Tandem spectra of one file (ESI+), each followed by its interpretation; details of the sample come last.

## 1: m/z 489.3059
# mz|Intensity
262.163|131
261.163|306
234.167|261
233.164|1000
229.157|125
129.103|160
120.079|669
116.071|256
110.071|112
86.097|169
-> Likely formula C26H40N4O5 ([M+H]+, ion C26H41N4O5+). Class: Polypeptides. RT = 4.1 min.
Annotated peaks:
  261.163 C20H21+
  233.164 C14H21N2O+
  229.157 C14H19N3+•
  129.103 C6H13N2O+
  116.071 C5H10NO2+
  110.071 C5H8N3+
  86.097 C5H12N+

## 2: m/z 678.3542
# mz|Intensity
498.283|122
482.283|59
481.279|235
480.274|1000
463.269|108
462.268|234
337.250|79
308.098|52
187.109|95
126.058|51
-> Likely formula C32H55NO12S ([M+H]+, ion C32H56NO12S+). A better scan would help confirm this. RT = 4.1 min.
Annotated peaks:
  498.283 C29H40NO6+
  480.274 C29H38NO5+
  462.268 C22H40NO9+
  337.250 C24H33O+

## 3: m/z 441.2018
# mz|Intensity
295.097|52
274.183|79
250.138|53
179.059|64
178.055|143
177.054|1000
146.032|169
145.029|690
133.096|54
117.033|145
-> Likely Diferuloyl putrescine, COc1cc(C=CC(=O)NCCCCNC(=O)C=Cc2ccc(O)c(OC)c2)ccc1O (C24H28N2O6, [M+H]+). Class: Cinnamic acids and derivatives. RT = 4.1 min.
Chance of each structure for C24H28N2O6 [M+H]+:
  Diferuloyl putrescine, COc1cc(C=CC(=O)NCCCCNC(=O)C=Cc2ccc(O)c(OC)c2)ccc1O: 81%
  other: 19%
Annotated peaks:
  295.097 C18H15O4+
  177.054 C10H9O3+ feruloyl acylium
  145.029 C9H5O2+
  133.096 C5H13N2O2+
  117.033 C8H5O+

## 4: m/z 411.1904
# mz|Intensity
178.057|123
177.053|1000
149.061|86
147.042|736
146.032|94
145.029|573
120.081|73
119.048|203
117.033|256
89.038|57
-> Ion formula probably C23H27N2O5+. A better scan would help confirm this. RT = 4.2 min

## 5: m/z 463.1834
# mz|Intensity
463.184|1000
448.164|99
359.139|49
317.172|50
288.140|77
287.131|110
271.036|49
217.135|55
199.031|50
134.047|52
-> Ion formula C24H28N2NaO6+; adduct and structure open. This ion alone may not settle the call. RT = 4.2 min

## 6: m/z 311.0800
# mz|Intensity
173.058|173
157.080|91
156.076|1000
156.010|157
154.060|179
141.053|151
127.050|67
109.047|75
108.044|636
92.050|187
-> Likely Sulfadimethoxine, COc1cc(NS(=O)(=O)c2ccc(N)cc2)nc(OC)n1 (C12H14N4O4S, [M+H]+). Class: Benzene and substituted derivatives. RT = 4.3 min.
Chance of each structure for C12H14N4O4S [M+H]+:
  Sulfadimethoxine, COc1cc(NS(=O)(=O)c2ccc(N)cc2)nc(OC)n1: 76%
  sulphamoprine, COc1cc(OC)nc(NS(=O)(=O)c2ccc(N)cc2)n1: 9%
  Sulfadoxine, COc1ncnc(NS(=O)(=O)c2ccc(N)cc2)c1OC: 5%
  other: 10%
Annotated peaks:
  173.058 C9H7N3O+•
  156.076 C6H10N3O2+
  156.010 C6H6NO2S+
  154.060 C6H8N3O2+
  141.053 C5H7N3O2+•
  127.050 C5H7N2O2+
  108.044 C6H6NO+
  92.050 C6H6N+

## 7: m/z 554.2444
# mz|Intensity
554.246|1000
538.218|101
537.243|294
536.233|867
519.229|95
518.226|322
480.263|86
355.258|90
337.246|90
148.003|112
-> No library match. No formula scored well. Neutral losses: H2O to 536.233. RT = 4.3 min

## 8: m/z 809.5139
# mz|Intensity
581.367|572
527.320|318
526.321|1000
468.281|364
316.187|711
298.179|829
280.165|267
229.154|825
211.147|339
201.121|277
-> Ion formula probably C39H69N8O10+. RT = 4.5 min.
Annotated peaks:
  581.367 C32H53O9+
  316.187 C15H22N7O+
  298.179 C19H24NO2+
  280.165 C14H22N3O3+
  229.154 C11H21N2O3+
  211.147 C16H19+

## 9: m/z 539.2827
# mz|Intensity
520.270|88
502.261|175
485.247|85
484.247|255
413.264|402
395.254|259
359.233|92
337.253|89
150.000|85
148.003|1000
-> Likely Taurocholic acid, CC(CCC(=O)NCCS(=O)(=O)O)C1CCC2C3C(O)CC4CC(O)CCC4(C)C3CC(O)C12C or a close isomer (C26H45NO7S, [M+Na]+). Class: Steroids and steroid derivatives. The selected precursor is its M+1 isotope peak. RT = 4.6 min

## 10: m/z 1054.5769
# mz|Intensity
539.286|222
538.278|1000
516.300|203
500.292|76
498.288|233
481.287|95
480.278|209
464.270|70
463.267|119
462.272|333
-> Ion formula C52H90N2NaO14S2+; adduct and structure open. The selected precursor is its M+1 isotope peak. RT = 4.6 min

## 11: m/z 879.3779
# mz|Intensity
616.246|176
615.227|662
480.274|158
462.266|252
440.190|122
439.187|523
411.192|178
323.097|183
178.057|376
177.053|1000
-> Ion formula probably C48H55N4O12+. A better scan would help confirm this. RT = 4.7 min.
Annotated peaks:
  616.246 C30H38N3O11+
  615.227 C29H35N4O11+
  480.274 C29H38NO5+
  411.192 C26H25N3O2+•
  177.053 C8H7N3O2+•

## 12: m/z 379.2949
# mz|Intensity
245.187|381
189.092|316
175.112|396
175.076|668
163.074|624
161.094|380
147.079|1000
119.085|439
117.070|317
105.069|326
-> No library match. No formula scored well. Fragments with one fitting formula: 119.085 C9H11+, 117.070 C9H9+, 105.069 C8H9+. RT = 5.1 min

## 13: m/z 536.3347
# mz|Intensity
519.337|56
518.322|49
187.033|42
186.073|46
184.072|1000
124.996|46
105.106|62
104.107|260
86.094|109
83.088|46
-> Ion formula probably C26H51NO8P+. A better scan would help confirm this. RT = 5.4 min.
Annotated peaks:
  518.322 C26H49NO7P+ (H2O lost)
  184.072 C5H15NO4P+
  104.107 C5H14NO+

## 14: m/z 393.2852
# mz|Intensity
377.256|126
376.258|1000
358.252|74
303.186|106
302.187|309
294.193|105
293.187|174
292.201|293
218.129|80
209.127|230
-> Tentatively CC(C)(C)C(=O)Nc1cc(NC(=O)C(C)(C)C)cc(NC(=O)C(C)(C)C)c1 (C21H33N3O3, [M+NH4]+). Class: Benzene and substituted derivatives. RT = 5.8 min.
Chance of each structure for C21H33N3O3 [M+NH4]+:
  CC(C)(C)C(=O)Nc1cc(NC(=O)C(C)(C)C)cc(NC(=O)C(C)(C)C)c1: 64%
  N-[3,5-bis(2-methylbutanoylamino)phenyl]-2-methylbutanamide, CCC(C)C(=O)Nc1cc(NC(=O)C(C)CC)cc(NC(=O)C(C)CC)c1: 5%
  other: 31%
Annotated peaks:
  376.258 C21H34N3O3+ (NH3 lost)
  302.187 C19H26O3+•
  294.193 C16H26N2O3+•
  293.187 C19H23N3+•
  292.201 C16H26N3O2+
  218.129 C12H16N3O+
  209.127 C11H17N2O2+

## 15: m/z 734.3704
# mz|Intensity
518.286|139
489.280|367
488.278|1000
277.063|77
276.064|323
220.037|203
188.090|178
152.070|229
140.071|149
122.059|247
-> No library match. No formula scored well. Fragments with one fitting formula: 152.070 C8H10NO2+. RT = 5.9 min

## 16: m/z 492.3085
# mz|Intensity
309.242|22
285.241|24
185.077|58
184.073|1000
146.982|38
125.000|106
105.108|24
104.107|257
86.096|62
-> Tentatively the lipid LPC 16:2 (C24H46NO7P, [M+H]+). RT = 5.9 min.
Annotated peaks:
  184.073 C5H15NO4P+
  125.000 C2H6O4P+
  104.107 C5H14NO+
  86.096 C5H12N+

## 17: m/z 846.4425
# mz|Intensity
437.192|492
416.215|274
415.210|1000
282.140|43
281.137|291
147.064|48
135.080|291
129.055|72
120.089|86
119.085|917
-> Ion formula probably C48H64NO12+. This ion alone may not settle the call. RT = 6.0 min.
Annotated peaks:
  415.210 C24H31O6+
  281.137 C15H21O5+
  147.064 C6H11O4+
  135.080 C9H11O+
  119.085 C9H11+

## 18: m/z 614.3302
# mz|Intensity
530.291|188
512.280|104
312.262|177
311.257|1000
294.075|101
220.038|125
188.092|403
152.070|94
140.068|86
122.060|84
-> Ion formula probably C27H53NO12P+. RT = 6.0 min.
Chance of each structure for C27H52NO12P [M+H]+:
  CCCCCCC=CCCCCCCCC(=O)OCC(O)COP(=O)(O)OCCNCC1(O)OCC(O)C(O)C1O (in silico): 9%
  CCCCCCC=CCCCCCCCC(=O)OC(CO)COP(=O)(O)OCCNCC1(O)OCC(O)C(O)C1O (in silico): 4%
  other: 87%
Annotated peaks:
  311.257 C19H35O3+
  294.075 C17H12NO4+
  188.092 C8H14NO4+
  152.070 C8H10NO2+
  122.060 C7H8NO+

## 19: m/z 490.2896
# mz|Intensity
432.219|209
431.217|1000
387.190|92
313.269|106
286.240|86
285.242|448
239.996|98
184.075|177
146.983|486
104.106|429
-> Tentatively the lipid LPC 14:0 (C22H46NO7P, [M+Na]+). RT = 6.1 min.
Annotated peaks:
  431.217 C19H37NaO7P+ (C3H9N lost)
  387.190 C17H33NaO6P+
  285.242 C17H33O3+
  184.075 C12H10NO+
  146.983 C4H4O4P+
  104.106 C5H14NO+

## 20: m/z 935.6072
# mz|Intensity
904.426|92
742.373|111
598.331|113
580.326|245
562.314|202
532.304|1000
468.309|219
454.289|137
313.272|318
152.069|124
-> Ion formula C44H93N2O14P2+; adduct and structure open. A better scan would help confirm this. RT = 6.1 min.
Annotated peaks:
  598.331 C27H53NO11P+
  313.272 C19H37O3+
  152.069 C8H10NO2+

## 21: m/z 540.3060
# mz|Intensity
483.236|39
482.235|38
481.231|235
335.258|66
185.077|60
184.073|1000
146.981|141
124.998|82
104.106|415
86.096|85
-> Ion formula probably C26H48NNaO7P+. RT = 6.2 min.
Annotated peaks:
  481.231 C23H39NaO7P+ (C3H9N lost)
  335.258 C21H35O3+
  146.981 C2H5NaO4P+
  104.106 C5H14NO+
  86.096 C5H12N+

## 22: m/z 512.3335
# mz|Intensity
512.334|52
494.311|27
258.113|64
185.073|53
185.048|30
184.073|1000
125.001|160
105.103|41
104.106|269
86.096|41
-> Tentatively the lipid LPC 16:0;O (C24H50NO8P, [M+H]+). RT = 6.2 min.
Annotated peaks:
  512.334 C24H51NO8P+ precursor
  184.073 C5H15NO4P+
  104.106 C5H14NO+
  86.096 C5H12N+

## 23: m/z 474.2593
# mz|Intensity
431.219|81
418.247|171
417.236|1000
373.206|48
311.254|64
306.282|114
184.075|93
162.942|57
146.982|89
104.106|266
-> Probably LPE 16:1, C21H42NO7P, as [M+Na]+. A better scan would help confirm this. RT = 6.2 min.
Annotated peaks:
  417.236 C19H39NaO6P+ (C2H3NO lost)
  311.254 C17H36NaO3+
  184.075 C12H10NO+
  162.942 C3O6P+
  146.982 C2H5NaO4P+
  104.106 C5H14NO+

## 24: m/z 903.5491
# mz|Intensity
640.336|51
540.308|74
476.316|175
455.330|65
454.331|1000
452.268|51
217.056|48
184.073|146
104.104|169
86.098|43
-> Ion formula probably C42H85N2O14P2+. A better scan would help confirm this. RT = 6.2 min.
Annotated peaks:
  640.336 C29H56NO10P2+
  476.316 C31H42NO3+
  454.331 C29H44NO3+
  452.268 C21H44NO5P2+
  184.073 C5H15NO4P+

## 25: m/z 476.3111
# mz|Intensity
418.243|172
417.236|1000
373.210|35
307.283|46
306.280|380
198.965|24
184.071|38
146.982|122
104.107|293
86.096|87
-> Tentatively the lipid LPC O-14:0 (C22H48NO6P, [M+Na]+). RT = 6.2 min.
Annotated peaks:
  417.236 C19H39NaO6P+ (C3H9N lost)
  146.982 C2H5NaO4P+
  104.107 C5H14NO+
  86.096 C5H12N+

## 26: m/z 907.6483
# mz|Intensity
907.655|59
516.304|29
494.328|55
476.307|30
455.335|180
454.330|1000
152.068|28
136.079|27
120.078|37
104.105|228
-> Ion formula probably C44H97N2O12P2+. RT = 6.2 min.
Annotated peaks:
  907.655 C44H97N2O12P2+ precursor
  454.330 C29H44NO3+

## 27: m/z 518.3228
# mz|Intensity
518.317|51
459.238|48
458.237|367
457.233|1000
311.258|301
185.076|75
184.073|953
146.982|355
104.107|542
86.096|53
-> Likely formula C26H48NO7P ([M+H]+, ion C26H49NO7P+). Class: Glycerophospholipids. RT = 6.2 min.
Annotated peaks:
  311.258 C19H35O3+
  184.073 C5H15NO4P+
  104.107 C5H14NO+
  86.096 C5H12N+

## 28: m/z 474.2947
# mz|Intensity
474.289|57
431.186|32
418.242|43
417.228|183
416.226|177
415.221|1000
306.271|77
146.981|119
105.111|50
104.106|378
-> Probably LPC O-14:1, C22H46NO6P, as [M+Na]+. RT = 6.3 min.
Annotated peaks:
  474.289 C22H46NNaO6P+ precursor
  415.221 C19H37NaO6P+ (C3H9N lost)
  146.981 C2H5NaO4P+
  104.106 C5H14NO+

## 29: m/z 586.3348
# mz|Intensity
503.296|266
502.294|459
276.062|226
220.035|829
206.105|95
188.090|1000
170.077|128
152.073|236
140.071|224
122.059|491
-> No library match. No formula scored well. RT = 6.3 min

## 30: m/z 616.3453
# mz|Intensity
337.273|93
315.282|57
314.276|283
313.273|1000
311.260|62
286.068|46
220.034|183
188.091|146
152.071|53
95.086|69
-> Likely formula C27H54NO12P ([M+H]+, ion C27H55NO12P+). Class: Glycerophospholipids. RT = 6.3 min.
Chance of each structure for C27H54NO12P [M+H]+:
  CCCCCCCCCCCCCCCC(=O)OCC(O)COP(=O)(O)OCCNCC1(O)OCC(O)C(O)C1O: 23%
  CCCCCCCCCCCCCCCC(=O)OC(CO)COP(=O)(O)OCCNCC1(O)OCC(O)C(O)C1O: 10%
  other: 67%
Annotated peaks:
  337.273 C21H37O3+
  313.273 C19H37O3+
  286.068 C8H17NO8P+
  188.091 C8H14NO4+
  152.071 C8H10NO2+
  95.086 C7H11+

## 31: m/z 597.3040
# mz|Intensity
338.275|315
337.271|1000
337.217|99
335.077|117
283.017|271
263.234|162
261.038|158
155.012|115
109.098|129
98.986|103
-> Tentatively the lipid LPI 18:2 (C27H49O12P, [M+H]+). A better scan would help confirm this. RT = 6.3 min.
Annotated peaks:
  337.271 C21H37O3+
  261.038 C13H9O6+

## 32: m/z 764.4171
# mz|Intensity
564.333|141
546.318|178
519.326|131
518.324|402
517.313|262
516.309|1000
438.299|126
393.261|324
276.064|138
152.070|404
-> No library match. No formula scored well. Fragments with one fitting formula: 152.070 C8H10NO2+. RT = 6.3 min

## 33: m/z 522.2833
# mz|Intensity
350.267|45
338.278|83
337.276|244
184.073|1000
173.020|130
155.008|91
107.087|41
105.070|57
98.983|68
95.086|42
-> Tentatively the lipid LPS 18:2 (C24H44NO9P, [M+H]+). RT = 6.3 min.
Annotated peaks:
  350.267 C21H36NO3+
  184.073 C5H15NO4P+
  173.020 C3H10O6P+
  105.070 C8H9+
  98.983 H4O4P+
  95.086 C7H11+

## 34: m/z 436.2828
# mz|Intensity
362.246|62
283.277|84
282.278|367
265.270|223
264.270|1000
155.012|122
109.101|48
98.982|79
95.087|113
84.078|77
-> Ion formula probably C21H43NO6P+. A better scan would help confirm this. RT = 6.3 min

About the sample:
Organism or sample type: Mus musculus
MS platform: maXis
Method: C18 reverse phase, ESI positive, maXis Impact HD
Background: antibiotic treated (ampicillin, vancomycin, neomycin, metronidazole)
Material: stomach
Extract: methanol-water (7:3)
Health: healthy
Treatment: vehicle gavage
Data set: Antibiotic Mice All Tissue
Tags: Antibiotics, Bile Acids, Mice tissue
